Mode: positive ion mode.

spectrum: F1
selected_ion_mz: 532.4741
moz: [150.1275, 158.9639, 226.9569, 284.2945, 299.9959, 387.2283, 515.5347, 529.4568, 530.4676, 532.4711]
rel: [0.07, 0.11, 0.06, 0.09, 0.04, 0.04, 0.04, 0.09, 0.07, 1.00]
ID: Tentative composition C32H63NNaO3+. Another ion of the same compound would help confirm this. Retention time: 14.5 min.

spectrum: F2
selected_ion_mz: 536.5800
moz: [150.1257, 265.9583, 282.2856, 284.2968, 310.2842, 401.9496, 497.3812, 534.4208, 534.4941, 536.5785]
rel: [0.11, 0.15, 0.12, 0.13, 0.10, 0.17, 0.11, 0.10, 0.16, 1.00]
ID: Tentative composition C36H74NO+. A better scan would help confirm this. Retention time: 14.2 min.

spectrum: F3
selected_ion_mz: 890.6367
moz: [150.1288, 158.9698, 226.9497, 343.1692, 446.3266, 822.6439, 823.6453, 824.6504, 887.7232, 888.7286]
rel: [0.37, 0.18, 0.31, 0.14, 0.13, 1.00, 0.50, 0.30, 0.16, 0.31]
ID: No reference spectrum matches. No formula scored well. By mass alone: 150.1288 C10H16N+. Retention time: 14.0 min.

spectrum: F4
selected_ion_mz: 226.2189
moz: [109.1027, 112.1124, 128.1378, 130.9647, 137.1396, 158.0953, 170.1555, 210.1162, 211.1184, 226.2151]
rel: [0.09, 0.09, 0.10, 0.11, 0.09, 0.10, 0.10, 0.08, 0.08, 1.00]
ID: Tentative composition C14H28NO+. A better scan would help confirm this. Retention time: 14.1 min.

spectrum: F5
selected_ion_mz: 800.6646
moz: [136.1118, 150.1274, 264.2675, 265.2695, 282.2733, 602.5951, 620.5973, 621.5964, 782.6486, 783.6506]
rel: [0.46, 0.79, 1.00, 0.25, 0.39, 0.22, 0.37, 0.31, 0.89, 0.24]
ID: Ion C46H90NO9+, likely [M+H]+ of C46H89NO9; structure open. Retention time: 14.0 min.

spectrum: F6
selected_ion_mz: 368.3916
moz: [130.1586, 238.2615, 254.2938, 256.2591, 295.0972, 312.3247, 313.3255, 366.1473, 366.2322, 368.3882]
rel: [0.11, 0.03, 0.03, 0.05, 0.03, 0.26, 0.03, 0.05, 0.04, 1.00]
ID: Tentative composition C24H50NO+. Retention time: 14.2 min.

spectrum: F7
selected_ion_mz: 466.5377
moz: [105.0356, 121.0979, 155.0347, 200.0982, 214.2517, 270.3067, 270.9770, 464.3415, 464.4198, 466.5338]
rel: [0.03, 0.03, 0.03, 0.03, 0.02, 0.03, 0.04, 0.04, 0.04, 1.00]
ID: Tentative composition C32H68N+. A better scan would help confirm this. Retention time: 14.4 min.

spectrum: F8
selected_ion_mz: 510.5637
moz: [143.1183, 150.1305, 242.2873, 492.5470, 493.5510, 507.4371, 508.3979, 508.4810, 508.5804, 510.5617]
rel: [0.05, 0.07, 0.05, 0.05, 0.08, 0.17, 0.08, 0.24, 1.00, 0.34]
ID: Tentative composition C34H72NO+. A better scan would help confirm this. Much of the strong signal is not assigned to this ion. Retention time: 14.4 min.

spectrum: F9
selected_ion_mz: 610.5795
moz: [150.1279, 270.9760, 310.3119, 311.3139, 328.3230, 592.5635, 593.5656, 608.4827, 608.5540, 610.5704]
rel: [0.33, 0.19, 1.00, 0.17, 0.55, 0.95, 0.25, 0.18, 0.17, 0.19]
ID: Ion C38H76NO4+, likely [M+H]+ of C38H75NO4; structure open. Likely class: Sphingolipids. Retention time: 14.2 min.

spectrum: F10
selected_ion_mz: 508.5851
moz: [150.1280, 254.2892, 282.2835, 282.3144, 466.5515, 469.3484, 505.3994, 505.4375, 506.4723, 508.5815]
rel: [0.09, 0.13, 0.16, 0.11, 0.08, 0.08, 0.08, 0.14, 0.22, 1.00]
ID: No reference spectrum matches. No formula scored well. By mass alone: 150.1280 C10H16N+. Retention time: 14.5 min.

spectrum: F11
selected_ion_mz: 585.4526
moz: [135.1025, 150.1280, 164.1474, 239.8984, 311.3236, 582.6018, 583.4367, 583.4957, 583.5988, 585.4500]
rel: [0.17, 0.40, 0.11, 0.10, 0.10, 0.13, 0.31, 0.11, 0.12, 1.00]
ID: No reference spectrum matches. No formula scored well. By mass alone: 150.1280 C10H16N+. Retention time: 14.2 min.

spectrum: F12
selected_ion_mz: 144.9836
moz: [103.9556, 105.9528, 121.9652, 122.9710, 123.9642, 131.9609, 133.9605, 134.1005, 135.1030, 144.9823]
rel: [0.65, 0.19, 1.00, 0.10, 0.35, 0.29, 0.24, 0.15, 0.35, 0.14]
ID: Likely inorganic or metal-containing ion. Retention time: 14.4 min.

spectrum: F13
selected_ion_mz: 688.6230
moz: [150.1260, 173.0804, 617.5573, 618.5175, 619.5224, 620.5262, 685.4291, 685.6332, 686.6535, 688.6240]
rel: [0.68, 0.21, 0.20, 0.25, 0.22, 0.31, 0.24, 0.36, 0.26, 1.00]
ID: Tentative composition C42H83NNaO4+. Another ion of the same compound would help confirm this. Retention time: 14.0 min.

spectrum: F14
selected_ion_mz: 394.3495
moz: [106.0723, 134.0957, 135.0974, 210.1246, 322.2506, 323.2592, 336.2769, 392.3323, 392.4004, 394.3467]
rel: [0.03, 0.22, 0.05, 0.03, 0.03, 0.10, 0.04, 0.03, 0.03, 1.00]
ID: Main product ions: 322.2506 C23H32N+, 134.0957 C9H12N+. Tentatively DODPA, CC(C)(C)CC(C)(C)c1ccc(Nc2ccc(C(C)(C)CC(C)(C)C)cc2)cc1 or a related isomer (C28H43N, [M+H]+). Likely class: Benzene and substituted derivatives. Retention time: 13.9 min.
Structure candidates for C28H43N [M+H]+, most likely first: DODPA, CC(C)(C)CC(C)(C)c1ccc(Nc2ccc(C(C)(C)CC(C)(C)C)cc2)cc1 21% | none of these 79%

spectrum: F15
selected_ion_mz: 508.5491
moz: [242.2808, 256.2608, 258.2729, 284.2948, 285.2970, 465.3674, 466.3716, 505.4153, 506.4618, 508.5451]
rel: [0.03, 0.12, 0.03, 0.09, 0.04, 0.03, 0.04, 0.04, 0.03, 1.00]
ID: Tentative composition C34H70NO+. A better scan would help confirm this. Retention time: 13.9 min.

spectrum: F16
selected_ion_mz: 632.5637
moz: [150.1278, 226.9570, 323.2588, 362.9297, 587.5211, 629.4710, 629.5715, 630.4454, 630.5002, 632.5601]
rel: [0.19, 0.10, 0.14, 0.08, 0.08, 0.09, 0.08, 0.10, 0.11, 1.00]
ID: Tentative composition C38H75NNaO4+. Another ion of the same compound would help confirm this. Retention time: 14.2 min.

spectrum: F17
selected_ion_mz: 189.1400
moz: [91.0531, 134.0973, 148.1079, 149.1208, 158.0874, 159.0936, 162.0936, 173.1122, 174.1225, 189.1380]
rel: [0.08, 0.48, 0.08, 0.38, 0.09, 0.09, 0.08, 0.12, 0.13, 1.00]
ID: Tentative composition C12H17N2+. A better scan would help confirm this. Retention time: 14.1 min.

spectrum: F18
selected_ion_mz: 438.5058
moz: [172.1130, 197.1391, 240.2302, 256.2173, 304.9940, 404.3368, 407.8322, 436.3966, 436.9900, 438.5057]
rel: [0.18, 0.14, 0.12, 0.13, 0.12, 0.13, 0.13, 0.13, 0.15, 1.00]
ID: Tentative composition C30H64N+. A better scan would help confirm this. Much of the strong signal is not assigned to this ion. Retention time: 14.3 min.

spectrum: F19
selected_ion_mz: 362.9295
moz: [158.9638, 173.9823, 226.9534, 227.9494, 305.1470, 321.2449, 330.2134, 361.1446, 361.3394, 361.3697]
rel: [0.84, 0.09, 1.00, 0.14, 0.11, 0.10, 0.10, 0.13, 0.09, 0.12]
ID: Likely inorganic or metal-containing ion. Retention time: 14.3 min.

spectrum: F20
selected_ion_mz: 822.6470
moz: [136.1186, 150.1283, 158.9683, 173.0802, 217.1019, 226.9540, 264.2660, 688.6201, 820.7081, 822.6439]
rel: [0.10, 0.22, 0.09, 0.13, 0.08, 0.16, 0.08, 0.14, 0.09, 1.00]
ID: A weak lead: HexCer 40:1;O3, C46H89NO9, [M+Na]+. Another ion of the same compound would help confirm this. Retention time: 14.0 min.

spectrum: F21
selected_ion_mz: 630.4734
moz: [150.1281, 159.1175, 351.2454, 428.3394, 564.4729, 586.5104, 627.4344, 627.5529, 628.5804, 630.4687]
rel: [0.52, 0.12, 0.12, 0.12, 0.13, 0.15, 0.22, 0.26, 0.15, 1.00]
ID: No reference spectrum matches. No formula scored well. By mass alone: 150.1281 C10H16N+. Retention time: 14.1 min.

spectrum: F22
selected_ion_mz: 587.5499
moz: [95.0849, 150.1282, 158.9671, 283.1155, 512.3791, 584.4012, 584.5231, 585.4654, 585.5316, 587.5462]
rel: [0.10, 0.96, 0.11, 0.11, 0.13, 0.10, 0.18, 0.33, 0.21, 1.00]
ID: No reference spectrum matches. No formula scored well. By mass alone: 150.1282 C10H16N+. Retention time: 14.0 min.

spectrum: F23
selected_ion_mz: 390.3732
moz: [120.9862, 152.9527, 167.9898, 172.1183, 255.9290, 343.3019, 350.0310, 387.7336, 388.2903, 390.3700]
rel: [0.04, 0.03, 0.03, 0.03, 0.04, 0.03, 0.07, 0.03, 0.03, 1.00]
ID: Tentative composition C24H49NNaO+. Another ion of the same compound would help confirm this. Retention time: 14.2 min.

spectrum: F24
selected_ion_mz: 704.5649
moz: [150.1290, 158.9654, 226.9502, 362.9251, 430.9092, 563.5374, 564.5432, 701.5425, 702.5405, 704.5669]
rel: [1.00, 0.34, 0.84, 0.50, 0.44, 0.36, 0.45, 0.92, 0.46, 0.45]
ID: Tentative composition C39H79NO7P+. A better scan would help confirm this. Much of the strong signal is not assigned to this ion. Retention time: 14.4 min.

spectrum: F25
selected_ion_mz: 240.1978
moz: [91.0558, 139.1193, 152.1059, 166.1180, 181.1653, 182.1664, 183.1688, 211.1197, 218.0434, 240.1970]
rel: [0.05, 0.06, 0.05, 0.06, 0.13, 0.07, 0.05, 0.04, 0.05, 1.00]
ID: Tentative composition C14H26NO2+. A better scan would help confirm this. Retention time: 14.5 min.

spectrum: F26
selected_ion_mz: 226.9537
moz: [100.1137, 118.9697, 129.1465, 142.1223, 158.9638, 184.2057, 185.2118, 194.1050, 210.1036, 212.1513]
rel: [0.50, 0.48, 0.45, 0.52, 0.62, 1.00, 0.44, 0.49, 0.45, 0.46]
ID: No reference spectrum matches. No formula scored well. Retention time: 14.4 min.

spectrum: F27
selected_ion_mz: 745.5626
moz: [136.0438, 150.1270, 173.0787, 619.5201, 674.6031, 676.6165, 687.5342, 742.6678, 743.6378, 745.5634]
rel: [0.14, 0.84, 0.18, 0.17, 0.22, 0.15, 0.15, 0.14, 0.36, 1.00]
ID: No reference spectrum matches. No formula scored well. Retention time: 14.1 min.

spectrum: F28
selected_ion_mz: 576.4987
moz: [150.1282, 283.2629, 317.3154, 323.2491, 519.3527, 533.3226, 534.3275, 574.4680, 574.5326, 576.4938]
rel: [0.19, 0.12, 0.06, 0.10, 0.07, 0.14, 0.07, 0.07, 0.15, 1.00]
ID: Tentative composition C34H67NNaO4+. Another ion of the same compound would help confirm this. Retention time: 14.0 min.

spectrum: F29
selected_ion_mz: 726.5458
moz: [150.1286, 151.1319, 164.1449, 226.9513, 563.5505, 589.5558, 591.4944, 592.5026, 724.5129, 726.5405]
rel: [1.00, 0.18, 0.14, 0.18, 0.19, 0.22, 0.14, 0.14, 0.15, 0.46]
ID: Fragment formulas: 589.5558 C39H73O3+, 164.1449 C11H18N+, 150.1286 C10H16N+. A weak lead: PE O-36:4, C41H76NO7P, [M+H]+. Retention time: 14.5 min.

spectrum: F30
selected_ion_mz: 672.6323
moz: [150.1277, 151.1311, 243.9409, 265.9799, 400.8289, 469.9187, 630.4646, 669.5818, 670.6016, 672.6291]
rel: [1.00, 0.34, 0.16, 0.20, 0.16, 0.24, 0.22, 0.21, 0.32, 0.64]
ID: Ion formula C42H83NNaO3+; adduct and structure open. Another ion of the same compound would help confirm this. Much of the strong signal is not assigned to this ion. Retention time: 14.4 min.

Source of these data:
Source given for the study: mixed oral bacterial isolates
Instrument: maXis
Preparation in this study: Biofilm ethyl acetate extraction, then acetonitrile/methanol; UHPLC Kinetex C18 with maXis qTOF, positive ESI, m/z 100-2000, data-dependent MS/MS.
Material: biofilm extract
Project: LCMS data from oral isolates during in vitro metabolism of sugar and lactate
